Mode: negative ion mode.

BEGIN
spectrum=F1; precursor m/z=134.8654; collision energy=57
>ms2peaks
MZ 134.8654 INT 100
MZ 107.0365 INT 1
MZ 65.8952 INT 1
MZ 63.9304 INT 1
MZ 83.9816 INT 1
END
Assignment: Likely inorganic or metal-containing ion. Estimated probability 0.65. RT 5.3 min.

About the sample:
Study organism: Eggerthella lenta
MS platform: Thermo Q Exactive HF hybrid Orbitrap
This injection: strain: 2243; chromatography: HILIC; ACQUITY UPLC BEH Amide (150 x 2.1mm,1.7um); sample: HR_2243_TP4i_2
Title: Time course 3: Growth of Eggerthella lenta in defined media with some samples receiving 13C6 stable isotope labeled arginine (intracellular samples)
